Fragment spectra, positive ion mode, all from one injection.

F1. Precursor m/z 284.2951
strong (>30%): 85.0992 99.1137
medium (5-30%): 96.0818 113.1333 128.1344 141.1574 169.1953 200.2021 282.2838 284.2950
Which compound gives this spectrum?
Best ion formula, uncertain: C18H38NO+. This scan alone may not settle the call. Some main peaks are unassigned, so the spectrum may be mixed. It comes off at 440 s.

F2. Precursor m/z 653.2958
strong (>30%): 653.2955 [C37H41N4O7+ (precursor)]
medium (5-30%): 391.1947 [C19H27N4O5+] 421.2371 422.2514 451.2142 [C21H31N4O7+] 465.2284 549.2845 566.2860 593.2699 [C35H37N4O5+ (C2H4O2 lost)] 635.2924
What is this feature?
Best ion formula, uncertain: C37H41N4O7+. Estimated probability 0.53. It comes off at 445 s.

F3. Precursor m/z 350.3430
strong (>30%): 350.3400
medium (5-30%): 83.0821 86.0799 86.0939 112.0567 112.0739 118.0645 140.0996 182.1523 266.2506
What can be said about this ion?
Best ion formula, uncertain: C23H44NO+. This scan alone may not settle the call. It comes off at 480 s.

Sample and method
Source: Homo sapiens
Acquired on: maXis
Study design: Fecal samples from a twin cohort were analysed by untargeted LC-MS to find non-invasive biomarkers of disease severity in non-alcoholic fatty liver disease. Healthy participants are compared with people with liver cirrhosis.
Sample: clinical group: healthy; material: feces; method: reverse phase C18, ESI positive, maXis II; extract: methanol-water (1:1)
Dataset: twin study
